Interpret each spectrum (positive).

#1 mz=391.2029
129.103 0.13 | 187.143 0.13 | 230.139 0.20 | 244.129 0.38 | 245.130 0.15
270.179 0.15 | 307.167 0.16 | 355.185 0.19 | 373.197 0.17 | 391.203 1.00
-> Mass differences fit 2 H2O to 355.185. No formula scored well. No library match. Retention 109 s.

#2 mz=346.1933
133.062 0.34 "C4H9N2O3+" | 183.111 0.13 "C9H15N2O2+" | 187.111 0.13 "C13H15O+" | 199.180 0.15 "C11H23N2O+" | 201.123 0.31 "C9H17N2O3+"
227.177 0.16 "C12H23N2O2+" | 229.119 1.00 "C10H17N2O4+" | 247.135 0.14 | 330.157 0.14 | 346.196 0.24 "C15H28N3O6+ (precursor)"
-> C15H28N3O6+; most likely C15H27N3O6 as [M+H]+. No structure assigned. This scan alone may not settle the call. (p = 0.71). Retention 107 s.
Ranked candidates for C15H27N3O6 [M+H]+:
- Glu-Val-Val, CC(C)C(NC(=O)C(NC(=O)C(N)CCC(=O)O)C(C)C)C(=O)O (0.28)
- Val-Glu-Val, CC(C)C(N)C(=O)NC(CCC(=O)O)C(=O)NC(C(=O)O)C(C)C (0.03)
- not listed (0.69)

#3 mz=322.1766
120.082 0.72 "C8H10N+" | 121.083 0.06 | 173.131 0.05 "C13H17+" | 219.149 0.69 "C13H19N2O+" | 220.147 0.07
223.108 0.72 "C11H15N2O3+ loss of C5H9NO" | 224.110 0.11 | 247.143 1.00 "C14H19N2O2+ loss of C2H5NO2" | 248.148 0.18 | 322.176 0.38 "C16H24N3O4+ (precursor)"
-> [M+H]+ of C16H23N3O4; probably Val-Phe-Gly, CC(C)C(N)C(=O)NC(Cc1ccccc1)C(=O)NCC(=O)O or a near isomer. (p = 0.76). Retention 98 s.
Ranked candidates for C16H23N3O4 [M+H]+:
- Val-Phe-Gly, CC(C)C(N)C(=O)NC(Cc1ccccc1)C(=O)NCC(=O)O (0.76)
- not listed (0.24)

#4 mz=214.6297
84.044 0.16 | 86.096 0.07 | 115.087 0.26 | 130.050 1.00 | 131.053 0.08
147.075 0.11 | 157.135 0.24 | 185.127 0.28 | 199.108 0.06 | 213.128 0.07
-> No formula scored well. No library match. Retention 98 s.

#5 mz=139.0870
92.057 0.04 | 95.050 0.05 "C6H7O+ loss of CH4N2" | 121.075 0.18 "C7H9N2+ loss of H2O" | 139.087 1.00 "C7H11N2O+ (precursor)"
-> Tentative composition C7H11N2O+. (p = 0.62). Retention 95 s.
Ranked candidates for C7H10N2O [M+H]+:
- 2,3,3a,4-tetrahydro-1H-indazol-4-ol, OC1C=CC=C2NNCC21 (0.37)
- (5-cyclopropyl-1H-imidazol-2-yl)methanol, OCc1ncc(C2CC2)[nH]1 (0.04)
- not listed (0.59)

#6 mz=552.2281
136.076 0.13 "C8H10NO+" | 203.104 1.00 "C8H15N2O4+" | 204.108 0.14 | 244.129 0.10 "C10H18N3O4+" | 350.134 0.07
552.230 0.12 "C24H34N5O10+ (precursor)"
-> Tentatively CC(NC(=O)C(N)CC(=O)O)C(=O)NC(Cc1ccc(O)cc1)C(=O)N1CCCC1C(=O)NC(CO)C(=O)O or a related isomer (C24H33N5O10, [M+H]+). Class: Polypeptides. (p = 0.51). Retention 94 s.
Ranked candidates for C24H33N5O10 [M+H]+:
- CC(NC(=O)C(N)CC(=O)O)C(=O)NC(Cc1ccc(O)cc1)C(=O)N1CCCC1C(=O)NC(CO)C(=O)O (0.51)
- not listed (0.49)

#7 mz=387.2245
129.104 0.17 "C6H13N2O+" | 173.094 0.20 "C7H13N2O3+" | 187.108 0.48 "C8H15N2O3+" | 215.139 0.17 "C10H19N2O3+" | 229.156 1.00 "C11H21N2O3+"
230.159 0.14 | 233.150 0.18 "C10H21N2O4+" | 270.183 0.23 | 272.162 0.20 "C12H22N3O4+" | 387.225 0.25 "C17H31N4O6+ (precursor)"
-> C17H31N4O6+; most likely C17H30N4O6 as [M+H]+. No structure assigned. (p = 0.84). Retention 111 s.

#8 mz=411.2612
147.075 0.06 "C5H11N2O3+" | 171.150 0.05 "C9H19N2O+" | 213.124 0.86 "C10H17N2O3+" | 214.128 0.12 | 244.130 1.00 "C10H18N3O4+"
-> [M+H]+ of C20H34N4O5; probably CC(C)C(N)C(=O)NC(C(=O)N1CCCC1C(=O)N1CCCC1C(=O)O)C(C)C or a near isomer. (p = 0.74). Retention 100 s.
Ranked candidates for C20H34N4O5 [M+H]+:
- CC(C)C(N)C(=O)NC(C(=O)N1CCCC1C(=O)N1CCCC1C(=O)O)C(C)C (0.74)
- not listed (0.26)

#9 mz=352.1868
120.082 0.20 "C8H10N+" | 127.088 0.21 "C6H11N2O+" | 136.075 0.50 "C8H10NO+" | 175.090 0.18 | 189.126 0.23 "C13H17O+"
203.086 0.31 "C16H11+" | 245.072 0.18 | 249.156 0.90 | 277.154 1.00 "C15H21N2O3+ loss of C2H5NO2" | 352.190 0.75 "C17H26N3O5+ (precursor)"
-> Tentative composition C17H26N3O5+. (p = 0.58). Retention 94 s.
Ranked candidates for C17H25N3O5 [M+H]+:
- Tyr-Leu-Gly, CC(C)CC(NC(=O)C(N)Cc1ccc(O)cc1)C(=O)NCC(=O)O (0.21)
- Tyr-Ile-Gly, CCC(C)C(NC(=O)C(N)Cc1ccc(O)cc1)C(=O)NCC(=O)O (0.13)
- Leu-Tyr-Gly, CC(C)CC(N)C(=O)NC(Cc1ccc(O)cc1)C(=O)NCC(=O)O (0.04)
- not listed (0.62)

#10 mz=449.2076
116.070 0.31 "C5H10NO2+" | 130.084 0.26 | 185.096 0.37 "C13H13O+" | 244.128 0.31 "C10H18N3O4+" | 247.111 1.00 "C10H19N2O3S+"
263.106 0.66 "C10H19N2O4S+" | 316.135 0.54 | 334.141 0.48 | 447.229 0.30 | 449.211 0.52 "C18H33N4O7S+ (precursor)"
-> Tentatively CSCCC(NC(=O)C(NC(=O)C(N)C(C)O)C(C)O)C(=O)N1CCCC1C(=O)O or a related isomer (C18H32N4O7S, [M+H]+). This scan alone may not settle the call. (p = 0.50). Retention 100 s.
Ranked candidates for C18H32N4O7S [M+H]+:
- CSCCC(NC(=O)C(NC(=O)C(N)C(C)O)C(C)O)C(=O)N1CCCC1C(=O)O (0.31)
- not listed (0.69)

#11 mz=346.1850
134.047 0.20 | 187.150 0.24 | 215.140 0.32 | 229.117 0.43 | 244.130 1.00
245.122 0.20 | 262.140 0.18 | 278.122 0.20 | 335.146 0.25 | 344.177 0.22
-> Mass differences fit C5H8 to 278.122. No formula scored well. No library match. Retention 100 s.

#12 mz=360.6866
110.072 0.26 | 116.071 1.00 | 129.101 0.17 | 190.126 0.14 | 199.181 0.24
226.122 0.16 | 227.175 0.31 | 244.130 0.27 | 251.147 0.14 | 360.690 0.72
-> Fragments with one fitting formula: 116.071 C5H10NO2+. No formula scored well. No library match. Retention 104 s.

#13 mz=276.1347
84.084 0.05 | 116.073 0.05 | 120.081 0.26 "C8H10N+" | 213.161 0.04 | 231.113 0.36 "C13H15N2O2+ loss of CH3NO"
259.108 1.00 "C14H15N2O3+ loss of NH3" | 260.112 0.20 | 276.135 0.32 "C14H18N3O3+ (precursor)"
-> Tentatively Cyclo(S-Phe-S-Gln), NC(=O)CCC1NC(=O)C(Cc2ccccc2)NC1=O or a related isomer (C14H17N3O3, [M+H]+). Class: Carboxylic acids and derivatives. (p = 0.62). Retention 104 s.
Ranked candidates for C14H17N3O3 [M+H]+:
- Cyclo(S-Phe-S-Gln), NC(=O)CCC1NC(=O)C(Cc2ccccc2)NC1=O (0.62)
- not listed (0.38)

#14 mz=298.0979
115.087 0.09 "C5H11N2O+" | 136.062 1.00 "C5H6N5+" | 137.068 0.13 | 163.037 0.05 | 199.186 0.09
227.177 0.13 | 242.155 0.08 | 244.164 0.21 | 296.130 0.05 | 298.097 0.76 "C11H16N5O3S+ (precursor)"
-> [M+H]+ of C11H15N5O3S; best candidate, uncertain: 5'-methylthioadenosine, CSCC1OC(n2cnc3c(N)ncnc32)C(O)C1O. This scan alone may not settle the call. (p = 0.54). Retention 99 s.
Ranked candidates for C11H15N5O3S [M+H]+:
- 5'-methylthioadenosine, CSCC1OC(n2cnc3c(N)ncnc32)C(O)C1O (0.54)
- CSC1C(O)C(CO)OC1n1cnc2c(N)ncnc21 (0.14)
- CC1(n2cnc3c(N)ncnc32)OC(CO)C(O)C1S (0.04)
- CC(O)C1OC(n2cnc3c(N)ncnc32)C(S)C1O (0.03)
- not listed (0.25)

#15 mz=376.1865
116.072 0.48 "C5H10NO2+" | 136.078 0.21 | 205.119 0.24 "C8H17N2O4+" | 233.129 0.76 "C13H17N2O2+" | 235.144 0.20 "C13H19N2O2+"
261.124 0.94 "C14H17N2O3+" | 262.128 0.17 | 263.138 0.28 "C14H19N2O3+" | 270.181 0.47 | 376.186 1.00 "C19H26N3O5+ (precursor)"
-> C19H26N3O5+; most likely C19H25N3O5 as [M+H]+. No structure assigned. This scan alone may not settle the call. (p = 0.80). Retention 98 s.
Ranked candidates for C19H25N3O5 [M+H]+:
- Pro-Tyr-Pro, O=C(NC(Cc1ccc(O)cc1)C(=O)N1CCCC1C(=O)O)C1CCCN1 (0.12)
- not listed (0.88)

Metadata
Source: Staphylococcus capitis
Instrument: maXis
Preparation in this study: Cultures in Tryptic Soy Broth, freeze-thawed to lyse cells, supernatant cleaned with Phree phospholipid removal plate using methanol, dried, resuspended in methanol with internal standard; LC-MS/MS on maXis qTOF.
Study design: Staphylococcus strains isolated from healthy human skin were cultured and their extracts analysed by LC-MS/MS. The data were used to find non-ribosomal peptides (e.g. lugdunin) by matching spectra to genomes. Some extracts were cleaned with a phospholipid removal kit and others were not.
Run details: material: bacterial culture supernatant extract; setting: healthy human skin isolate; extract: methanol; medium: Tryptic Soy Broth
Data set: Staphylococcus healthy skin isolates
MassIVE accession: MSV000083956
